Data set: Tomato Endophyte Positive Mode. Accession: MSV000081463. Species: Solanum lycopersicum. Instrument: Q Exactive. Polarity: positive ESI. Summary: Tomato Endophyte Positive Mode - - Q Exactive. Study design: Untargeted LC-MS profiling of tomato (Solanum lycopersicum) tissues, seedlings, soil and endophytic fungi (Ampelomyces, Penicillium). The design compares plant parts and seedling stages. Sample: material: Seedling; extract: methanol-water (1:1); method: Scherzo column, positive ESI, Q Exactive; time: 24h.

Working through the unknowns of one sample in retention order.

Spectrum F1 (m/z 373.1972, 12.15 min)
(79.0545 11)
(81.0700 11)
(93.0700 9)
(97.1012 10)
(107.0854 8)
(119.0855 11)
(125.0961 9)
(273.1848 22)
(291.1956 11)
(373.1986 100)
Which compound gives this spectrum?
Ion formula probably C20H30NaO5+. This ion alone may not settle the call.
Fragment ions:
373.1986 C20H30NaO5+ precursor
291.1956 C18H27O3+ (loss of C2H3NaO2)
273.1848 C18H25O2+
125.0961 C8H13O+
119.0855 C9H11+
107.0854 C8H11+
97.1012 C7H13+
93.0700 C7H9+
81.0700 C6H9+
79.0545 C6H7+

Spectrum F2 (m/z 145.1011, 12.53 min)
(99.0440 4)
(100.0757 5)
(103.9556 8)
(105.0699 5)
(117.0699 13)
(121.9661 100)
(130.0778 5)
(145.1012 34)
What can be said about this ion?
Ion formula probably C11H13+. May be an in-source fragment. Some main peaks are unassigned, so the spectrum may be mixed.

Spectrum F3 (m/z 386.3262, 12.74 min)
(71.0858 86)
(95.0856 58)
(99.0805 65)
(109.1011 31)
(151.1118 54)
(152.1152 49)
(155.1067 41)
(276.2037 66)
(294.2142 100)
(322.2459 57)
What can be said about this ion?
Ion formula probably C22H44NO4+. This scan alone may not settle the call.
Fragment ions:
155.1067 C9H15O2+
151.1118 C10H15O+
109.1011 C8H13+
99.0805 C6H11O+
95.0856 C7H11+
71.0858 C5H11+

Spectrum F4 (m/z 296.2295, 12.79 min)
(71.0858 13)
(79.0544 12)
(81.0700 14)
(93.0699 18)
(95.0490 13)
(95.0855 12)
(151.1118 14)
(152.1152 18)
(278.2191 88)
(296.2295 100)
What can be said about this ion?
Ion formula C18H31O3+; adduct and structure open. The selected precursor is its M+1 isotope peak.

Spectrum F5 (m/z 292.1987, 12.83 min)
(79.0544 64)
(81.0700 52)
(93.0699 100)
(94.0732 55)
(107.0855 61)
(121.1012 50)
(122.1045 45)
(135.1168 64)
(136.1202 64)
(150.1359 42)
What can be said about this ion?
Ion formula C18H27O3+; adduct and structure open. The selected precursor is its M+1 isotope peak.

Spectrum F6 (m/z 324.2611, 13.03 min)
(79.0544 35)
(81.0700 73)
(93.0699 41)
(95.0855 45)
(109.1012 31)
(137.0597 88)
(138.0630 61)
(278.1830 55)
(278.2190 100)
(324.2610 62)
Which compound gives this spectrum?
Ion formula C20H35O3+; adduct and structure open. The selected precursor is its M+1 isotope peak.

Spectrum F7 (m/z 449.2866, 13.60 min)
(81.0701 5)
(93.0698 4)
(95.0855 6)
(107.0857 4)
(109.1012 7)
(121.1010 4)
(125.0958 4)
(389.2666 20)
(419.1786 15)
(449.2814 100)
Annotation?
Losses from the precursor: C2H4O2 to 389.2666. By mass alone: 121.1010 C9H13+, 109.1012 C8H13+, 107.0857 C8H11+, 95.0855 C7H11+, 93.0698 C7H9+, 81.0701 C6H9+.

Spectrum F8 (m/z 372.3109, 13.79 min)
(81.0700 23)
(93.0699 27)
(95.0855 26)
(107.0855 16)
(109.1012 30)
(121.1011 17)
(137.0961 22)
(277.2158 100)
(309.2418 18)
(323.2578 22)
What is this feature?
Ion formula probably C21H42NO4+.
Fragment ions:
323.2578 C20H35O3+ (loss of CH7NO)
309.2418 C19H33O3+ (loss of C2H9NO)
277.2158 C18H29O2+ (loss of C3H13NO2)
137.0961 C9H13O+
121.1011 C9H13+
109.1012 C8H13+
107.0855 C8H11+
95.0855 C7H11+
93.0699 C7H9+
81.0700 C6H9+
